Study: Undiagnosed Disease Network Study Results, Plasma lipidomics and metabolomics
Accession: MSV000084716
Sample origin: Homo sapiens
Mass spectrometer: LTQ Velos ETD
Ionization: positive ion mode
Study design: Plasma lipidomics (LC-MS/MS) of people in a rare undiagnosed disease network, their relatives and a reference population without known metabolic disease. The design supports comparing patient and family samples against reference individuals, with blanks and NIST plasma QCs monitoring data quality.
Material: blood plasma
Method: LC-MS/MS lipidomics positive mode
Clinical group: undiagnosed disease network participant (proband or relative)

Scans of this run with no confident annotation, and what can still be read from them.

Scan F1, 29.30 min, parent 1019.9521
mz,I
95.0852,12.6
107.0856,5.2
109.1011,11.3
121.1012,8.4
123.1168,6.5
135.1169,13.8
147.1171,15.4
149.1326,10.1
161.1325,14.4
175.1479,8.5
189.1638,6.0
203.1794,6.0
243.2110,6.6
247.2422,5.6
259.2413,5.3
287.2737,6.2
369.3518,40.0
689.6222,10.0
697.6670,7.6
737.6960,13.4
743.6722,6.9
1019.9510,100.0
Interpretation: Ion C72H123O2+, likely [M+H]+ of C72H122O2; structure open. This scan alone may not settle the call. (p = 0.71).
Possible structures for C72H122O2 [M+H]+ (probability): CC(C)CCCC(C)C1CCC2C3CC=C4CC(CCCCCCCCC=CCCCCCCCC(=O)OC5CCC6(C)C(=CCC7C6CCC6(C)C(C(C)CCCC(C)C)CCC76)C5)CCC4(C)C3CCC12C, p=0.25; something else, p=0.75
Peaks: 95.0852: C7H11+; 107.0856: C8H11+; 109.1011: C8H13+; 121.1012: C9H13+; 123.1168: C9H15+; 135.1169: C10H15+; 147.1171: C11H15+; 149.1326: C11H17+; 161.1325: C12H17+; 175.1479: C13H19+; 189.1638: C14H21+; 203.1794: C15H23+; 243.2110: C18H27+; 247.2422: C18H31+; 259.2413: C19H31+; 287.2737: C21H35+; 369.3518: C27H45+; 689.6222: C48H81O2+; 697.6670: C51H85+; 737.6960: C54H89+; 743.6722: C52H87O2+; 1019.9510: precursor

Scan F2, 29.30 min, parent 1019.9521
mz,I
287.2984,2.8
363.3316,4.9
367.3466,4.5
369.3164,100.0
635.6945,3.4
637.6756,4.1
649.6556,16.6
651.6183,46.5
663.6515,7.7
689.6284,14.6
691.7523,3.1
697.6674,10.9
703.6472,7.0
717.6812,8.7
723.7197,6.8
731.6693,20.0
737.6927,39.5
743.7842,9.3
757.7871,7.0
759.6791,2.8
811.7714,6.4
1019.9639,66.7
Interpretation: Ion C72H123O2+, likely [M+H]+ of C72H122O2; structure open. This scan alone may not settle the call. (p = 0.71).
Possible structures for C72H122O2 [M+H]+ (probability): CC(C)CCCC(C)C1CCC2C3CC=C4CC(CCCCCCCCC=CCCCCCCCC(=O)OC5CCC6(C)C(=CCC7C6CCC6(C)C(C(C)CCCC(C)C)CCC76)C5)CCC4(C)C3CCC12C, p=0.25; something else, p=0.75
Peaks: 369.3164: C26H41O+; 697.6674: C51H85+; 731.6693: C51H87O2+; 811.7714: C58H99O+; 1019.9639: precursor

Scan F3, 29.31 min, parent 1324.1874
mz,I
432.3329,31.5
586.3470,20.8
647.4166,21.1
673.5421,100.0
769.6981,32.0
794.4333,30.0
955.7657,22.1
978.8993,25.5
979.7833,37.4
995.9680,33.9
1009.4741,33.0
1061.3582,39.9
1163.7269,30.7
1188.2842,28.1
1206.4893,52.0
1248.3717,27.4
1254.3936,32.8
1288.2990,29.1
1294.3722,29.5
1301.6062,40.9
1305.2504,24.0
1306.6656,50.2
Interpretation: Ion formula probably C90H156NaO4+. Another ion of the same compound would help confirm this.

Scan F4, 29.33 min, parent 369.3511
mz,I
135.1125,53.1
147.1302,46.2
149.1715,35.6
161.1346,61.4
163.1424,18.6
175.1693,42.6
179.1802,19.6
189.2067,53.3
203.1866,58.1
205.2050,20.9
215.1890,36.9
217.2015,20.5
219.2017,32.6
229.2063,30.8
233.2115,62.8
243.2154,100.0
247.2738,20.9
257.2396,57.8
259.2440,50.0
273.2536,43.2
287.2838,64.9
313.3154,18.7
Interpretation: Ion formula probably C27H45+. This scan alone may not settle the call. Much of the strong signal is not assigned to this ion.

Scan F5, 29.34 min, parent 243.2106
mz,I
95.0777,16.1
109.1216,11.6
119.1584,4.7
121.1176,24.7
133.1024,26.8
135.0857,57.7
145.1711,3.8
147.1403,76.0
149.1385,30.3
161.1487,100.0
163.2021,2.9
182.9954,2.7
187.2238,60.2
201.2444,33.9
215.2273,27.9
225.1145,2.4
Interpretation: The ion is C18H27+. This scan alone may not settle the call. Much of the strong signal is not assigned to this ion.

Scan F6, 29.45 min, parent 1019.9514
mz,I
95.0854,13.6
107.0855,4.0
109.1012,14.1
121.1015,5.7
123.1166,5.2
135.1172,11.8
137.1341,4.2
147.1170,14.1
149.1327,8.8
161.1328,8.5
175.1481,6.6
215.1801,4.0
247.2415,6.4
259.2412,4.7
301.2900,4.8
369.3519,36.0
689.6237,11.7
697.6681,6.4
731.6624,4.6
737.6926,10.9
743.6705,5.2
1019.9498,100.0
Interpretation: Ion C72H123O2+, likely [M+H]+ of C72H122O2; structure open. This scan alone may not settle the call. (p = 0.71).
Possible structures for C72H122O2 [M+H]+ (probability): CC(C)CCCC(C)C1CCC2C3CC=C4CC(CCCCCCCCC=CCCCCCCCC(=O)OC5CCC6(C)C(=CCC7C6CCC6(C)C(C(C)CCCC(C)C)CCC76)C5)CCC4(C)C3CCC12C, p=0.25; something else, p=0.75
Peaks: 95.0854: C7H11+; 107.0855: C8H11+; 109.1012: C8H13+; 121.1015: C9H13+; 123.1166: C9H15+; 135.1172: C10H15+; 147.1170: C11H15+; 149.1327: C11H17+; 161.1328: C12H17+; 175.1481: C13H19+; 215.1801: C16H23+; 247.2415: C18H31+; 259.2412: C19H31+; 301.2900: C22H37+; 369.3519: C27H45+; 689.6237: C48H81O2+; 697.6681: C51H85+; 743.6705: C52H87O2+; 1019.9498: precursor

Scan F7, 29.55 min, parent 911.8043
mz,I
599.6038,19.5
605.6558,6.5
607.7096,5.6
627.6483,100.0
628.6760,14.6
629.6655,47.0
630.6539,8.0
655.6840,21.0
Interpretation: Ion formula probably C59H107O6+. This scan alone may not settle the call.

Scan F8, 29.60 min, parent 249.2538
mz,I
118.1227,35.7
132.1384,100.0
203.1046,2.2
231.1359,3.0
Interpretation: Small ions: 132.1384 C7H18NO+, 118.1227 C6H16NO+. Formula: undetermined. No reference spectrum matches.
